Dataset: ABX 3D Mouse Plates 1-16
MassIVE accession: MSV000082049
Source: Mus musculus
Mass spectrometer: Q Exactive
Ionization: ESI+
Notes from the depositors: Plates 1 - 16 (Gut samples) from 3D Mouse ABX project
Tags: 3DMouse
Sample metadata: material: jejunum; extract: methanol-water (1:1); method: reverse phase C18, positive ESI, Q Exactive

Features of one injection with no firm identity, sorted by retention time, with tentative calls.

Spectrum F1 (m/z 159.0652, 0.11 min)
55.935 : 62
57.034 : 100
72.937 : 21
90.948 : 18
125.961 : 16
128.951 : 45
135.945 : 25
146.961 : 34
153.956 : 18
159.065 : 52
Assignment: Ion formula probably C7H11O4+.

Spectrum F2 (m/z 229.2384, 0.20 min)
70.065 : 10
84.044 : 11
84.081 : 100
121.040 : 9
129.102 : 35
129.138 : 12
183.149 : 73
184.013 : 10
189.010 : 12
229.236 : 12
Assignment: Ion formula C12H29N4+; adduct and structure open. This scan alone may not settle the call.

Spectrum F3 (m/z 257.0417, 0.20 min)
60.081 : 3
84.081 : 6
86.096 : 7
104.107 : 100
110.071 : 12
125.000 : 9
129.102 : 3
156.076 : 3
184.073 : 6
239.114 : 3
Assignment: Ion formula probably C7H14O8P+. This ion alone may not settle the call. Some main peaks are unassigned, so the spectrum may be mixed.

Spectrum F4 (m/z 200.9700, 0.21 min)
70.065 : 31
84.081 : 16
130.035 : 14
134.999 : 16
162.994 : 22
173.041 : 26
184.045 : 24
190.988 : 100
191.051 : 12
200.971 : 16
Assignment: Unknown.

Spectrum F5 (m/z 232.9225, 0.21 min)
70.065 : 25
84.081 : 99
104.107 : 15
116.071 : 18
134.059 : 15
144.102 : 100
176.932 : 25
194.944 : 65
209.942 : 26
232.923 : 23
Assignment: Likely inorganic or metal-containing ion. This scan alone may not settle the call.

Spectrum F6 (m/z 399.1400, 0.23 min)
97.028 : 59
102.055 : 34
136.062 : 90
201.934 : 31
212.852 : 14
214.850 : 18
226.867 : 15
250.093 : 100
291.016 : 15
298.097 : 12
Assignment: Low-mass fragments fit 136.062 C5H6N5+, 102.055 C4H8NO2+, 97.028 C5H5O2+.

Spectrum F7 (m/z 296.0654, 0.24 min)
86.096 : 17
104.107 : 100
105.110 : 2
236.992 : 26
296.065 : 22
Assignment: [M+K]+ of C8H20NO6P, probably Glycero-3-phosphocholine, C[N+](C)(C)CCOP(=O)([O-])OCC(O)CO. Class: Glycerophospholipids.
Assigned peaks: 296.065 precursor | 236.992 C5H11KO6P+ (loss of C3H9N) | 104.107 C5H14NO+ choline | 86.096 C5H12N+
Possible structures for C8H20NO6P [M+K]+ (probability): 0.87 Glycero-3-phosphocholine, C[N+](C)(C)CCOP(=O)([O-])OCC(O)CO | 0.13 not listed

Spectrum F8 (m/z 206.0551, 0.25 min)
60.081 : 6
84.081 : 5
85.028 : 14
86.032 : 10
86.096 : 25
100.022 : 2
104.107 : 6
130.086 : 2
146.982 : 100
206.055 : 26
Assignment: [M+Na]+ of C5H14NO4P, probably Phosphocholine, C[N+](C)(C)CCOP(=O)([O-])O. Class: Organic phosphoric acids and derivatives.
Assigned peaks: 206.055 precursor | 146.982 C2H5NaO4P+ (loss of C3H9N) | 104.107 C5H14NO+ choline | 86.096 C5H12N+ | 84.081 C5H10N+ | 60.081 C3H10N+ protonated trimethylamine
Possible structures for C5H14NO4P [M+Na]+ (probability): 0.89 Phosphocholine, C[N+](C)(C)CCOP(=O)([O-])O | 0.11 not listed

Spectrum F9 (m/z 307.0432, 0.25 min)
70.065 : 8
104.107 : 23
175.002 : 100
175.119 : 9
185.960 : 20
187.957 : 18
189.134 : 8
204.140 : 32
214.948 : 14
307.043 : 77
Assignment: [M+K]+ of C10H12N4O5; best candidate, uncertain: Inosine, O=c1nc[nH]c2c1ncn2C1OC(CO)C(O)C1O. This ion alone may not settle the call.
Assigned peaks: 307.043 precursor | 175.002 C5H4KN4O+ | 70.065 C4H8N+

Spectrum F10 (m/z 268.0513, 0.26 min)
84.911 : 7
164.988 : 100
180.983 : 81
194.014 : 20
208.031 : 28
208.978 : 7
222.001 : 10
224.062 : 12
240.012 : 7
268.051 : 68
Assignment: [M+K]+ of C9H15N3O2S, probably Ergothioneine, C[N+](C)(C)C(Cc1cnc([S-])[nH]1)C(=O)O. This ion alone may not settle the call.
Assigned peaks: 268.051 precursor | 224.062 C8H15KN3S+ (loss of CO2) | 208.978 C6H6KN2O2S+ (loss of C3H9N) | 208.031 C7H11KN3S+ (loss of C2H4O2) | 194.014 C6H9KN3S+ (loss of C3H6O2) | 180.983 C5H6KN2OS+ (loss of C4H9NO) | 164.988 C5H6KN2S+

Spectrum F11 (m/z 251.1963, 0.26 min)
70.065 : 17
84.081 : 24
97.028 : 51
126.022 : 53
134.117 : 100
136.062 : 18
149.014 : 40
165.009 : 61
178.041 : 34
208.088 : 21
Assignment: Ion formula C11H27N2O4+; adduct and structure open. This scan alone may not settle the call.

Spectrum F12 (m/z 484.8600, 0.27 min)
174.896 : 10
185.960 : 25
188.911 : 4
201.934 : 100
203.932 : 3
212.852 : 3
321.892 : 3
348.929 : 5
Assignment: Likely inorganic or metal-containing ion.

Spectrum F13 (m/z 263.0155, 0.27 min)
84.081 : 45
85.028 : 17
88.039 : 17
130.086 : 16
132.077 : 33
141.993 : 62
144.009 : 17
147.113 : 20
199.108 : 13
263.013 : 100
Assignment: Low-mass fragments fit 85.028 C4H5O2+.

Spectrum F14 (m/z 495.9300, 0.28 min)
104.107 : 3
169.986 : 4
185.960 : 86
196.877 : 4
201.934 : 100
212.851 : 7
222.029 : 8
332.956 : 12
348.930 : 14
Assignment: Likely inorganic or metal-containing ion.

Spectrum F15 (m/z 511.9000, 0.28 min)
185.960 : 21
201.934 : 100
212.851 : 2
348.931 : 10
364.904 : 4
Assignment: Likely inorganic or metal-containing ion.

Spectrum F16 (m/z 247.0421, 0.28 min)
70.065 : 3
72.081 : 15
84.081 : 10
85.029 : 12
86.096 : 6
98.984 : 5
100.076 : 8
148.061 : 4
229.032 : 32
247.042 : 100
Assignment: Neutral losses: H2O to 229.032. Low-mass fragments fit 85.029 C4H5O2+. Tentative formulas, best first: C5H15N2O5S2+, score 0.20.

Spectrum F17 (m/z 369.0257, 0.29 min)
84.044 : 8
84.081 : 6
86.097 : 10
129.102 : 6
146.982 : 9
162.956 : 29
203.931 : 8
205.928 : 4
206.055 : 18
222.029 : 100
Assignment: Low-mass fragments fit 129.102 C6H13N2O+, 86.097 C5H12N+, 84.081 C5H10N+, 84.044 C4H6NO+.

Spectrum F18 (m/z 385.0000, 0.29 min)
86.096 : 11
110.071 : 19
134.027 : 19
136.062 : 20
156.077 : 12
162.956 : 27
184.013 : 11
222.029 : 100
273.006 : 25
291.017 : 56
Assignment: Low-mass fragments fit 136.062 C5H6N5+, 110.071 C5H8N3+, 86.096 C5H12N+.

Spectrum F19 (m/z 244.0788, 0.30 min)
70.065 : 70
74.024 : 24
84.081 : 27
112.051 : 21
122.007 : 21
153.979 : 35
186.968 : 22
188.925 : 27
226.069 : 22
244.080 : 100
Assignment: Ion formula C8H15NNaO6+; adduct and structure open. This scan alone may not settle the call.

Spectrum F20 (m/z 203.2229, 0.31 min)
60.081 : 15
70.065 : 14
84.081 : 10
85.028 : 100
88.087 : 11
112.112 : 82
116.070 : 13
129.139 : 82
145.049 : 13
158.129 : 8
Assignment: C10H26N4, seen as [M+H]+; assigned to Spermine, NCCCNCCCCNCCCN. Some main peaks are unassigned, so the spectrum may be mixed.

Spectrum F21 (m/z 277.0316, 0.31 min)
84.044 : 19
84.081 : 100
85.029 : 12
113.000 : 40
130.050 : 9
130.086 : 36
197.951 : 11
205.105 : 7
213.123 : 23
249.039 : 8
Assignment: Low-mass fragments fit 130.050 C5H8NO3+, 85.029 C4H5O2+, 84.044 C4H6NO+.

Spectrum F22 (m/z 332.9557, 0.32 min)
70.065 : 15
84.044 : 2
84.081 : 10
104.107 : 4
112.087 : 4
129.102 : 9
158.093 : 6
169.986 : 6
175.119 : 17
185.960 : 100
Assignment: Likely inorganic or metal-containing ion. This scan alone may not settle the call.

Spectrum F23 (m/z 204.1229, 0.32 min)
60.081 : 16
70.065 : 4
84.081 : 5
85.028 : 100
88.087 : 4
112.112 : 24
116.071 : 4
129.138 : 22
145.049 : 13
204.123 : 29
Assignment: [M]+ of C9H18NO4; a weak lead is Acetylcarnitine, CC(=O)OC(CC(=O)O)C[N+](C)(C)C or something close to it.
Assigned peaks: 204.123 precursor | 145.049 C6H9O4+ (loss of C3H9N) | 116.071 C5H10NO2+ (loss of C4H8O2) | 112.112 C7H14N+ (loss of C2H4O4) | 85.028 C4H5O2+ | 84.081 C5H10N+ | 70.065 C4H8N+ | 60.081 C3H10N+
Possible structures for C9H18NO4 [M+H]+ (probability): 0.30 Acetylcarnitine, CC(=O)OC(CC(=O)O)C[N+](C)(C)C | 0.70 not listed

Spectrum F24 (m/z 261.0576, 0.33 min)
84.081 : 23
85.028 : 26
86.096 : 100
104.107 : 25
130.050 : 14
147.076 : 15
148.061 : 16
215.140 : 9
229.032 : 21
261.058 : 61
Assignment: Neutral losses: CH4O to 229.032. Low-mass fragments fit 130.050 C5H8NO3+, 85.028 C4H5O2+.

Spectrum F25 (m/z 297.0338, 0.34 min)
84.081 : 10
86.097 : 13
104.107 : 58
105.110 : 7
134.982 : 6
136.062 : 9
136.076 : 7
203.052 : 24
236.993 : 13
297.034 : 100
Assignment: Neutral losses: C6H10O5 to 134.982. Low-mass fragments fit 86.097 C5H12N+, 84.081 C5H10N+.

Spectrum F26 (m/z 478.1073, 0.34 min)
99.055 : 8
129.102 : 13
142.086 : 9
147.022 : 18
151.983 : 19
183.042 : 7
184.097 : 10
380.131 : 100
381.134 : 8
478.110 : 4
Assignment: Neutral losses: H3PO4 to 380.131. Low-mass fragments fit 142.086 C7H12NO2+, 129.102 C6H13N2O+, 99.055 C4H7N2O+.

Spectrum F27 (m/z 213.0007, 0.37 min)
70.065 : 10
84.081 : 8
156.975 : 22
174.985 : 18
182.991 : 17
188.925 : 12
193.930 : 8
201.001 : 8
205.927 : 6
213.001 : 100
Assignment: Neutral losses: CH2O to 182.991.

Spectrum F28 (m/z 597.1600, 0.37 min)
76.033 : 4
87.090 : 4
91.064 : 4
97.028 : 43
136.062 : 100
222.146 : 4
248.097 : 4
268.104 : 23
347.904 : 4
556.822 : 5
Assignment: Low-mass fragments fit 136.062 C5H6N5+, 97.028 C5H5O2+.

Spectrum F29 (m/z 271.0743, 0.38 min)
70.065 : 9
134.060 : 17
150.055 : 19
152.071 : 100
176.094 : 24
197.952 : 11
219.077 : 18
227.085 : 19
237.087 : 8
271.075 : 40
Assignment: [M+H]+ of C11H14N2O4S; best candidate, uncertain: Cc1ncc(CO)c(C2NC(C(=O)O)CS2)c1O.
Assigned peaks: 271.075 precursor | 237.087 C11H13N2O4+ (loss of H2S) | 227.085 C10H15N2O2S+ (loss of CO2) | 219.077 C11H11N2O3+ (loss of H4OS) | 176.094 C10H12N2O+• | 152.071 C8H10NO2+ | 150.055 C8H8NO2+ | 134.060 C8H8NO+ | 70.065 C4H8N+
Possible structures for C11H14N2O4S [M+H]+ (probability): 0.53 Cc1ncc(CO)c(C2NC(C(=O)O)CS2)c1O | 0.07 Cc1ncc(CO)c(C=NC(CS)C(=O)O)c1O (in silico) | 0.40 not listed

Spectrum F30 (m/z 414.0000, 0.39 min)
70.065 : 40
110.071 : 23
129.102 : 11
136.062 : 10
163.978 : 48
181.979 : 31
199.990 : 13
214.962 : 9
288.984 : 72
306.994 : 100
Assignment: Low-mass fragments fit 136.062 C5H6N5+, 129.102 C6H13N2O+, 110.071 C5H8N3+, 70.065 C4H8N+. Tentative formulas, best first: C12H10N5O8P2+, score 0.16.

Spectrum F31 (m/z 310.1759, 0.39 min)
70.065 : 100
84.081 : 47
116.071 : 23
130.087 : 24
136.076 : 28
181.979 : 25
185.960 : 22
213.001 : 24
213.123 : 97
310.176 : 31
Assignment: [M+H]+ of C15H23N3O4; a weak lead is Pro-Pro-Pro, O=C(O)C1CCCN1C(=O)C1CCCN1C(=O)C1CCCN1 or something close to it. This scan alone may not settle the call.
Assigned peaks: 310.176 precursor | 213.123 C10H17N2O3+ (loss of C5H7NO) | 136.076 C8H10NO+ | 130.087 C6H12NO2+ | 116.071 C5H10NO2+ | 84.081 C5H10N+ | 70.065 C4H8N+
Possible structures for C15H23N3O4 [M+H]+ (probability): 0.66 Pro-Pro-Pro, O=C(O)C1CCCN1C(=O)C1CCCN1C(=O)C1CCCN1 | 0.34 not listed

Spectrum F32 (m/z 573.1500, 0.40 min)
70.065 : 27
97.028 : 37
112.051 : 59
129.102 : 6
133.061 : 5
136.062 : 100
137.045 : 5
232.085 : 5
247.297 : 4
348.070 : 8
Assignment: Low-mass fragments fit 136.062 C5H6N5+, 129.102 C6H13N2O+, 112.051 C4H6N3O+, 97.028 C5H5O2+, 70.065 C4H8N+.

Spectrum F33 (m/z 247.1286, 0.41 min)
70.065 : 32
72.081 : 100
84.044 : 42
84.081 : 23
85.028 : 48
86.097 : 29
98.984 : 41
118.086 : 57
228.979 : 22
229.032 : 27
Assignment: Ion C10H19N2O5+, likely [M+H]+ of C10H18N2O5; structure open. This scan alone may not settle the call.
Assigned peaks: 118.086 C5H12NO2+ | 86.097 C5H12N+ | 85.028 C4H5O2+ | 84.081 C5H10N+ | 84.044 C4H6NO+ | 72.081 C4H10N+ | 70.065 C4H8N+

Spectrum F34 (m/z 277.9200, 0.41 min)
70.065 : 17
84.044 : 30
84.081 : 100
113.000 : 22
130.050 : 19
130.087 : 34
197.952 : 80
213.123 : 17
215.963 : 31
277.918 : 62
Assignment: Likely inorganic or metal-containing ion. This scan alone may not settle the call.
